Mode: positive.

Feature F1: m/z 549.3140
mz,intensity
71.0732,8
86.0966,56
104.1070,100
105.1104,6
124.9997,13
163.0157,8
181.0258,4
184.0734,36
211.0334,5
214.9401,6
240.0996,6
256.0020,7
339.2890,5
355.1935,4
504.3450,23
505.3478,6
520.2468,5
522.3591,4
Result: By mass alone: 104.1070 C5H14NO+, 86.0966 C5H12N+. RT = 7.1 min

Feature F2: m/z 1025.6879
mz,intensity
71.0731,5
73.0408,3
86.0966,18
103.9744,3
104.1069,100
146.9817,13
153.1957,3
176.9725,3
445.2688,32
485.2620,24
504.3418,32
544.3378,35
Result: By mass alone: 104.1069 C5H14NO+, 86.0966 C5H12N+. RT = 7.1 min

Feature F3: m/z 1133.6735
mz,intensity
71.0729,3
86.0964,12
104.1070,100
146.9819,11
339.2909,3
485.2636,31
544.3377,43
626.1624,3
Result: By mass alone: 104.1070 C5H14NO+, 86.0964 C5H12N+. RT = 7.1 min

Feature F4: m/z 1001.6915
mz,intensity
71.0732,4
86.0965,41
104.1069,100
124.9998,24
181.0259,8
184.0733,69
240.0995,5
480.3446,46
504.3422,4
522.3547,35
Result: By mass alone: 104.1069 C5H14NO+, 86.0965 C5H12N+. RT = 7.1 min

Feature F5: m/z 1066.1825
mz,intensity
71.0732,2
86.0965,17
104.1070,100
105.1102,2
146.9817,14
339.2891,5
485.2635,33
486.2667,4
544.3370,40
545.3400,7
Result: By mass alone: 104.1070 C5H14NO+, 86.0965 C5H12N+. RT = 7.1 min

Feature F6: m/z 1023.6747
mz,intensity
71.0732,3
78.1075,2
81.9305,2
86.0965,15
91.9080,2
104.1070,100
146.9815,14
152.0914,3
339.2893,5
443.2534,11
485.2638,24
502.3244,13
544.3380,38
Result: By mass alone: 104.1070 C5H14NO+, 86.0965 C5H12N+. RT = 7.1 min

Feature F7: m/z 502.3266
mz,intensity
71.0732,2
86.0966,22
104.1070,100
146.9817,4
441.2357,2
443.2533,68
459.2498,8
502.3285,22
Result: C24H50NNaO6P+; most likely C24H50NO6P as [M+Na]+. No structure assigned. Class: Glycerophospholipids. (p = 1.00). RT = 7.1 min.
Peaks: 502.3285 = C24H50NNaO6P+ (precursor); 443.2533 = C21H41NaO6P+ (C3H9N lost); 146.9817 = C2H5NaO4P+; 104.1070 = C5H14NO+; 86.0966 = C5H12N+

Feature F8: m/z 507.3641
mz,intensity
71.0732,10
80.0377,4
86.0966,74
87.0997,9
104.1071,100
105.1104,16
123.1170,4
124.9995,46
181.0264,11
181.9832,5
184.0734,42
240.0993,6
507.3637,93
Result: Likely the lipid LPC O-18:2 (C26H52NO6P, [M+H]+). What was isolated is the M+1 isotope of that ion. (p = 0.88). RT = 7.5 min

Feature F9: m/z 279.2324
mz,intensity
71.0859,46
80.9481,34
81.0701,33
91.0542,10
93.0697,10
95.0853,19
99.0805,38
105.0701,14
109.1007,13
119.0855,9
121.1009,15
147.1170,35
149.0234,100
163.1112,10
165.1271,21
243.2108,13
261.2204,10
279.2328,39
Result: Ion formula C18H31O2+; adduct and structure open. A better scan would help confirm this. (p = 0.97). RT = 7.7 min.
Peaks: 279.2328 = C18H31O2+ (precursor); 243.2108 = C18H27+ (2 H2O lost); 165.1271 = C11H17O+; 163.1112 = C11H15O+; 147.1170 = C11H15+; 121.1009 = C9H13+; 119.0855 = C9H11+; 109.1007 = C8H13+; 105.0701 = C8H9+; 99.0805 = C6H11O+; 95.0853 = C7H11+; 93.0697 = C7H9+; 91.0542 = C7H7+; 81.0701 = C6H9+; 71.0859 = C5H11+

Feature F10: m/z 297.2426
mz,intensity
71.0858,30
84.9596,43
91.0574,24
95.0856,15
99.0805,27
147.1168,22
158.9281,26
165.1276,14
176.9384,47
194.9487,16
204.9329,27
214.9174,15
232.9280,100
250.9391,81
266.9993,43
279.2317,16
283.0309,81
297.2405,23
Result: Ion formula C18H33O3+; adduct and structure open. A better scan would help confirm this. Some main peaks are unassigned, so the spectrum may be mixed. RT = 7.8 min

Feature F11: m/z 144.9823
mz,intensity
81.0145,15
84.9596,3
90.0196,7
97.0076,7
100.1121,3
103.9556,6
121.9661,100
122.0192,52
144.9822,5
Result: Reads as inorganic or metal-containing ion. A better scan would help confirm this. (p = 0.78). RT = 7.8 min

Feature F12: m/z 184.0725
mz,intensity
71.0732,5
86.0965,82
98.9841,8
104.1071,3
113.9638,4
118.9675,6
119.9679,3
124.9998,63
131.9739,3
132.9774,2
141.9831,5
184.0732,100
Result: Ion formula C5H15NO4P+; adduct and structure open. (p = 1.00). RT = 7.9 min.
Peaks: 184.0732 = C5H15NO4P+ (precursor); 124.9998 = C2H6O4P+ (C3H9N lost); 98.9841 = H4O4P+ (C5H11N lost); 86.0965 = C5H12N+ (H3PO4 lost)
Candidates for C5H14NO4P [M]+, with the chance of each: Phosphocholine, C[N+](C)(C)CCOP(=O)([O-])O, p=0.47; something else, p=0.53

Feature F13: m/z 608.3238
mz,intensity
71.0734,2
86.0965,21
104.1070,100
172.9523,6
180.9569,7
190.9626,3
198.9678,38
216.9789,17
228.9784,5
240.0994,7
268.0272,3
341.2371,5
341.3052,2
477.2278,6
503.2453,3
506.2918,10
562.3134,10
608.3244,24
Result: By mass alone: 104.1070 C5H14NO+, 86.0965 C5H12N+. RT = 7.9 min

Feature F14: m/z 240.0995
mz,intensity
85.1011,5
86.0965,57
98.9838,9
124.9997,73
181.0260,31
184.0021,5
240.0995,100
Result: [M]+ of C8H19NO5P; a weak lead is C[N+](C)(C)CCOP(=O)(O)OCCC=O or something close to it. Class: Organic phosphoric acids and derivatives. (p = 0.50). RT = 7.9 min.
Peaks: 240.0995 = C8H19NO5P+ (precursor); 181.0260 = C5H10O5P+ (C3H9N lost); 124.9997 = C2H6O4P+; 98.9838 = H4O4P+; 86.0965 = C5H12N+; 85.1011 = C6H13+
Candidates, with the chance of each: Glycero-3-phosphocholine, C[N+](C)(C)CCOP(=O)([O-])OCC(O)CO as [M+H-H2O]+, p=0.30; C[N+](C)(C)CCOP(=O)(O)OCCC=O as [M]+, p=0.21; C[N+](C)(C)CCOP(=O)([O-])OCC1CO1 as [M+H]+, p=0.06; 2-oxopropyl 2-(trimethylazaniumyl)ethyl phosphate, CC(=O)COP(=O)([O-])OCC[N+](C)(C)C as [M]+, p=0.06; something else, p=0.37

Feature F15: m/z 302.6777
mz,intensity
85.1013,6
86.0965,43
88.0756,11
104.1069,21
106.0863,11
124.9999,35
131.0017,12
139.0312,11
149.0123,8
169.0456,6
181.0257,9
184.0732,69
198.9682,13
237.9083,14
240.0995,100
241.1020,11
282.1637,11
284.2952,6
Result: By mass alone: 88.0756 C4H10NO+, 86.0965 C5H12N+, 85.1013 C6H13+. RT = 7.9 min

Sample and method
Listed for the study as a whole: Homo sapiens, Solanum lycopersicum
Acquired on: Q Exactive
Study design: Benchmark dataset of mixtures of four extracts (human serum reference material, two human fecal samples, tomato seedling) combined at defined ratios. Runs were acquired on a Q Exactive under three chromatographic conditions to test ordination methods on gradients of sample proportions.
Run details: group: mixture percent fecal 1_fecal 2_tomato_serum: 0_0_0_100; extract: 70/30 methanol/water, SPE; method: C18 chromatography, positive mode, Q Exactive; material: human serum (NIST SRM 1950)
Title: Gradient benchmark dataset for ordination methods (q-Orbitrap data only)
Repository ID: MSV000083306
